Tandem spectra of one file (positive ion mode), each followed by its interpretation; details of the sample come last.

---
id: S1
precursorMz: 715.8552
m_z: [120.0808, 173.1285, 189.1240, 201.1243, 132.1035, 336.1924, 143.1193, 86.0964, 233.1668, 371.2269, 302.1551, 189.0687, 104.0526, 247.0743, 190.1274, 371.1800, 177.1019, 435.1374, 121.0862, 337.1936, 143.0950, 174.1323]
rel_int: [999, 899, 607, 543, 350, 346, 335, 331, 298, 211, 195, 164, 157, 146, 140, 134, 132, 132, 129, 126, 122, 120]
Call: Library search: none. No confident formula. Small ions: 143.1193 C7H15N2O+, 132.1035 C6H14NO2+, 120.0808 C8H10N+, 86.0964 C5H12N+. Possible markers: 120.0808 (phenylalanine immonium), 86.0964 (leucine or isoleucine immonium). Eluted at 2.5 min.

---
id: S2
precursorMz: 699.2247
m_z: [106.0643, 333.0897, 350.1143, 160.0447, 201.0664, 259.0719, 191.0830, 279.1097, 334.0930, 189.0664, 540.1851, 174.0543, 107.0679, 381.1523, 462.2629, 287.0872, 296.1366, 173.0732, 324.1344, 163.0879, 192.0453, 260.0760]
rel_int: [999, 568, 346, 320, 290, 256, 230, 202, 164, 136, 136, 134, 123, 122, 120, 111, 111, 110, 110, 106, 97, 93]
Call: Likely CC1(C)SC(C(NC(=O)C(N)c2ccccc2)C(=O)NC(C(=O)NC2C(=O)N3C2SC(C)(C)C3C(=O)O)c2ccccc2)NC1C(=O)O or a close isomer (C32H38N6O8S2, [M+H]+). Likely class: Peptidomimetics. Eluted at 2.2 min.
Possible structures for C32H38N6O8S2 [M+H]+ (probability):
CC1(C)SC(C(NC(=O)C(N)c2ccccc2)C(=O)NC(C(=O)NC2C(=O)N3C2SC(C)(C)C3C(=O)O)c2ccccc2)NC1C(=O)O 0.76
something else 0.24
Peaks:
191.0830 C10H11N2O2+
189.0664 C10H9N2O2+
174.0543 C10H8NO2+
163.0879 C9H11N2O+
106.0643 C7H8N+

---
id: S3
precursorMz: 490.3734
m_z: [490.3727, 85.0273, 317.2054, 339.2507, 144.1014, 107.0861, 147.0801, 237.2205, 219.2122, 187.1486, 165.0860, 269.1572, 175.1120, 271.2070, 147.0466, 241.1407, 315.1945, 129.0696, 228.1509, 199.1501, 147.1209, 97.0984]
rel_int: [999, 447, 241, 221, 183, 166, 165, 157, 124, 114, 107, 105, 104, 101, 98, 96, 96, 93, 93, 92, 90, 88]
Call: A weak lead: CAR 19:0;O3, C26H51NO7, [M+H]+. This scan alone may not settle the call. Eluted at 2.6 min.
Peaks:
490.3727 C26H52NO7+ (precursor)
237.2205 C16H29O+
219.2122 C16H27+
199.1501 C15H19+
187.1486 C14H19+
175.1120 C12H15O+
147.0801 C10H11O+
144.1014 C7H14NO2+
129.0696 C10H9+
107.0861 C8H11+
85.0273 C4H5O2+

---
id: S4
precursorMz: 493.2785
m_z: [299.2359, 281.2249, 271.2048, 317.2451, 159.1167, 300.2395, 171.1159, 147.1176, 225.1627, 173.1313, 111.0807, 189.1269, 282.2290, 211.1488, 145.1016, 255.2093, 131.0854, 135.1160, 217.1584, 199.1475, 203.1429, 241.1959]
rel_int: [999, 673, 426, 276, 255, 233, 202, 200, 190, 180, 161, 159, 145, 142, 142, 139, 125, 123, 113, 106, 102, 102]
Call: Ion formula probably C27H41O8+. Likely class: Steroids and steroid derivatives. Eluted at 2.4 min.
Possible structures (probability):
CC(=O)C1CCC2C3CC=C4CC(OC5OC(C(=O)O)C(O)C(O)C5O)CCC4(C)C3CCC12C as [M+H]+ (in silico) 0.09
17alpha-hydroxypregnanolone glucuronide, CC(=O)C1(O)CCC2C3CCC4CC(OC5OC(C(=O)O)C(O)C(O)C5O)CCC4(C)C3CCC21C as [M+H-H2O]+ 0.03
something else 0.88
Peaks:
317.2451 C21H33O2+
299.2359 C21H31O+
281.2249 C21H29+
271.2048 C19H27O+
255.2093 C19H27+
241.1959 C18H25+
225.1627 C17H21+
217.1584 C15H21O+
211.1488 C16H19+
203.1429 C14H19O+
199.1475 C15H19+
189.1269 C13H17O+
173.1313 C13H17+
171.1159 C13H15+
159.1167 C12H15+
147.1176 C11H15+
145.1016 C11H13+
135.1160 C10H15+
131.0854 C10H11+
111.0807 C7H11O+

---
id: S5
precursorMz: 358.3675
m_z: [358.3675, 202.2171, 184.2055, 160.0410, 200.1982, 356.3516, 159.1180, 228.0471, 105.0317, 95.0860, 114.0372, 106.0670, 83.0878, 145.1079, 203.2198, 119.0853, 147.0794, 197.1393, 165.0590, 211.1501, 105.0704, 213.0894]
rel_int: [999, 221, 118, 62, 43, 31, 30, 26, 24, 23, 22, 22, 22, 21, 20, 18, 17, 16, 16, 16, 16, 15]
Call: Ion formula probably C22H48NO2+. Eluted at 2.4 min.
Peaks:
358.3675 C22H48NO2+ (precursor)
202.2171 C12H28NO+
184.2055 C12H26N+
95.0860 C7H11+

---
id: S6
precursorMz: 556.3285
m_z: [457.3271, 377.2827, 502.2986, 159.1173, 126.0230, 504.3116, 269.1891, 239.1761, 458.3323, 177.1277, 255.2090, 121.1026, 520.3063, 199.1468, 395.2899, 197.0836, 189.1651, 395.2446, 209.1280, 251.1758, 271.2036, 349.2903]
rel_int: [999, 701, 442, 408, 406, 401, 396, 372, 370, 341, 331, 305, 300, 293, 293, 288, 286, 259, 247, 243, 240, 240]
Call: Ion formula probably C29H50NO7S+. Eluted at 2.4 min.
Peaks:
520.3063 C29H46NO5S+
502.2986 C29H44NO4S+
377.2827 C27H37O+
271.2036 C19H27O+
269.1891 C19H25O+
255.2090 C19H27+
199.1468 C15H19+
197.0836 C7H17O4S+
189.1651 C14H21+
177.1277 C12H17O+
159.1173 C12H15+
126.0230 C2H8NO3S+
121.1026 C9H13+

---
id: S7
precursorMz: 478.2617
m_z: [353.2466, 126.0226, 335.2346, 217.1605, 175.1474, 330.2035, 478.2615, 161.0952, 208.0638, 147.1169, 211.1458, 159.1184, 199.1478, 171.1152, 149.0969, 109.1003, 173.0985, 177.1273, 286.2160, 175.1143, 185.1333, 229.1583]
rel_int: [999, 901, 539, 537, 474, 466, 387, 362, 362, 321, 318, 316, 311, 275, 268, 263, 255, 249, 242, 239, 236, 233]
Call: Ion C26H40NO5S+, likely [M+H]+ of C26H39NO5S; structure open. Likely class: Steroids and steroid derivatives. Eluted at 2.6 min.
Possible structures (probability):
CC(CCC(=O)NCCS(=O)(=O)O)C1CCC2C3C=CC4=CC(=O)CCC4(C)C3CCC12C as [M+H]+ (in silico) 0.17
CC(CCC(=O)NCCS(=O)(=O)O)C1CCC2C3C(O)CC4=CC(=O)CCC4(C)C3CCC12C as [M+H-H2O]+ 0.06
something else 0.77
Peaks:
478.2615 C26H40NO5S+ (precursor)
353.2466 C24H33O2+
335.2346 C24H31O+
286.2160 C19H28NO+
229.1583 C16H21O+
208.0638 C7H14NO4S+
199.1478 C15H19+
185.1333 C14H17+
177.1273 C12H17O+
175.1474 C13H19+
175.1143 C9H19OS+
173.0985 C9H17OS+
161.0952 C11H13O+
159.1184 C12H15+
149.0969 C10H13O+
147.1169 C11H15+
126.0226 C2H8NO3S+
109.1003 C8H13+

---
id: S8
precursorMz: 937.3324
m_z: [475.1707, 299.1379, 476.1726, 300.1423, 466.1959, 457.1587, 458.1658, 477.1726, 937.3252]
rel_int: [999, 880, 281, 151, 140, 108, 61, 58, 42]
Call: Tentatively Bilirubin diglucuronide, C=CC1=C(C)C(=Cc2[nH]c(Cc3[nH]c(C=C4NC(=O)C(C)=C4C=C)c(C)c3CCC(=O)OC3OC(C(=O)O)C(O)C(O)C3O)c(CCC(=O)OC3OC(C(=O)O)C(O)C(O)C3O)c2C)NC1=O or a related isomer (C45H52N4O18, [M+H]+). Likely class: Tetrapyrroles and derivatives. Eluted at 2.4 min.
Possible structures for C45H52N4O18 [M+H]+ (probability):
Bilirubin diglucuronide, C=CC1=C(C)C(=Cc2[nH]c(Cc3[nH]c(C=C4NC(=O)C(C)=C4C=C)c(C)c3CCC(=O)OC3OC(C(=O)O)C(O)C(O)C3O)c(CCC(=O)OC3OC(C(=O)O)C(O)C(O)C3O)c2C)NC1=O 0.30
C=CC1=C(C)C(OC(=O)C2OC(O)C(O)C(O)C2O)=NC1=Cc1[nH]c(Cc2[nH]c(C=C3N=C(OC(=O)C4OC(O)C(O)C(O)C4O)C(C=C)=C3C)c(C)c2CCC(=O)O)c(CCC(=O)O)c1C 0.04
something else 0.66

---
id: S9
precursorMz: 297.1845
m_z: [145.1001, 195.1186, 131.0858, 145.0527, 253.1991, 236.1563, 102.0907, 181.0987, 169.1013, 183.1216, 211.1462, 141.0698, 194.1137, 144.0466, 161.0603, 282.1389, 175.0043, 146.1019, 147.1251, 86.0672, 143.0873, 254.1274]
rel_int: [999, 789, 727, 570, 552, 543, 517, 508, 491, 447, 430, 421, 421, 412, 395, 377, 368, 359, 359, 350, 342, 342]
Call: Ion formula probably C20H25O2+. Eluted at 2.2 min.

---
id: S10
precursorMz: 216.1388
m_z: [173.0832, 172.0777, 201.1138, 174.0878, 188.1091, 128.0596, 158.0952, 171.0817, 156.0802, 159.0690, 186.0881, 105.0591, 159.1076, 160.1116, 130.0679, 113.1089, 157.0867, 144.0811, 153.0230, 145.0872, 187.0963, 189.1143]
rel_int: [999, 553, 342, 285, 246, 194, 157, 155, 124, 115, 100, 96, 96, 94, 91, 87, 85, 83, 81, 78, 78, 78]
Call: Ion formula probably C14H18NO+. Eluted at 2.4 min.
Peaks:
171.0817 C12H11O+
160.1116 C11H14N+
158.0952 C11H12N+
156.0802 C11H10N+
144.0811 C10H10N+

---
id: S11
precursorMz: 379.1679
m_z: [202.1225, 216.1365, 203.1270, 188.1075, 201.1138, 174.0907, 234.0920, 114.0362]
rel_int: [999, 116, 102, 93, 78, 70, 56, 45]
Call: Ion C19H27N2O4S+, likely [M+H]+ of C19H26N2O4S; structure open. This scan alone may not settle the call. Eluted at 2.3 min.
Peaks:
234.0920 C16H12NO+
202.1225 C13H16NO+
201.1138 C10H17O4+
188.1075 C12H14NO+
174.0907 C11H12NO+
114.0362 C5H8NS+

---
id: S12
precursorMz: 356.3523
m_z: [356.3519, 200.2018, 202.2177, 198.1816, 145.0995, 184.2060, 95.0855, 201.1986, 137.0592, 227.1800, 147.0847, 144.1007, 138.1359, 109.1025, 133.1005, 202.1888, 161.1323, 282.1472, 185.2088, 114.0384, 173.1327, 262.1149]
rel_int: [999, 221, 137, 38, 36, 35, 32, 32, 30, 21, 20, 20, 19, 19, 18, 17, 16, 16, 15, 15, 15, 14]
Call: Ion formula probably C22H46NO2+. Eluted at 2.4 min.
Peaks:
356.3519 C22H46NO2+ (precursor)
202.2177 C12H28NO+
200.2018 C12H26NO+
184.2060 C12H26N+
161.1323 C12H17+
144.1007 C7H14NO2+
133.1005 C10H13+
109.1025 C8H13+
95.0855 C7H11+

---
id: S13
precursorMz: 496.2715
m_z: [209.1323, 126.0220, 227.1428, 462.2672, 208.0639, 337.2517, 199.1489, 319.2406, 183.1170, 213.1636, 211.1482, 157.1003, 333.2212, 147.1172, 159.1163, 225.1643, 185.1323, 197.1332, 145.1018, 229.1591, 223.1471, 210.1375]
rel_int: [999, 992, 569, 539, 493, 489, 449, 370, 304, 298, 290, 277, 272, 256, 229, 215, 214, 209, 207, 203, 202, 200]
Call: Likely CC(CCC(=O)NCCS(=O)(=O)O)C1CCC2C3C(O)CC4CC(O)CCC4(C)C3CC(=O)C12C or a close isomer (C26H43NO7S, [M+H-H2O]+). Eluted at 2.2 min.
Peaks:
337.2517 C24H33O+
333.2212 C24H29O+
319.2406 C24H31+
229.1591 C16H21O+
227.1428 C16H19O+
225.1643 C17H21+
223.1471 C17H19+
213.1636 C16H21+
211.1482 C16H19+
209.1323 C16H17+
208.0639 C7H14NO4S+
199.1489 C15H19+
197.1332 C15H17+
185.1323 C14H17+
183.1170 C14H15+
159.1163 C12H15+
157.1003 C12H13+
147.1172 C11H15+
145.1018 C11H13+
126.0220 C2H8NO3S+

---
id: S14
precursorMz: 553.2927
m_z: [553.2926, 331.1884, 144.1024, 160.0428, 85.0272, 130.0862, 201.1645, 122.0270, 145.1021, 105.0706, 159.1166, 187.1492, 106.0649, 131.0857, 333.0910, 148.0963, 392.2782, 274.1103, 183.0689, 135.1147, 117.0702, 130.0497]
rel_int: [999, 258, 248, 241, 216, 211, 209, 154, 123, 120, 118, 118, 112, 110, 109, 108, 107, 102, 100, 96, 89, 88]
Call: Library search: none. No confident formula. Small ions: 148.0963 C6H14NO3+, 145.1021 C11H13+, 131.0857 C10H11+, 117.0702 C9H9+, 105.0706 C8H9+. Eluted at 2.5 min.

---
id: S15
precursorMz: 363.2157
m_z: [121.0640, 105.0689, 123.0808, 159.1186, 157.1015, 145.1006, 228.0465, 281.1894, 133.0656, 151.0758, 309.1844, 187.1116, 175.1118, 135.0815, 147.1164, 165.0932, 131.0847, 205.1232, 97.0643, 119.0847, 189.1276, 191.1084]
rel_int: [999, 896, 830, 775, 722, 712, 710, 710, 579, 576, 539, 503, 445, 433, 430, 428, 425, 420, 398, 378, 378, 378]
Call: Ion C21H31O5+, likely [M+H]+ of C21H30O5; structure open. Likely class: Steroids and steroid derivatives. Eluted at 2.3 min.
Possible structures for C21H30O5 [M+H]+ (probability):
CC12CCC(=O)C=C1CCC1C2C(=O)CC2(C)C1CCC2(O)C(O)CO 0.16
18-hydroxycorticosterone, CC12CCC(=O)C=C1CCC1C2C(O)CC2(CO)C(C(=O)CO)CCC12 0.05
CC12CCC(=O)C=C1CCC1C2C(O)(O)CC2(C)C(C(=O)CO)CCC12 0.04
CC12CCC(=O)C=C1CCC1(O)C2CCC2(C)C1CCC2(O)C(=O)CO 0.04
something else 0.71
Peaks:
309.1844 C21H25O2+
281.1894 C20H25O+
205.1232 C13H17O2+
191.1084 C12H15O2+
189.1276 C13H17O+
187.1116 C13H15O+
175.1118 C12H15O+
157.1015 C12H13+
151.0758 C9H11O2+
147.1164 C11H15+
145.1006 C11H13+
135.0815 C9H11O+
133.0656 C9H9O+
131.0847 C10H11+
123.0808 C8H11O+
121.0640 C8H9O+
119.0847 C9H11+
105.0689 C8H9+
97.0643 C6H9O+

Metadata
Organism: Mus musculus
Mass spectrometer: impact
Material: feces
Genotype: ApoE knockout
Title: ApoE-Knockout Mice Hypoxia Antibiotics
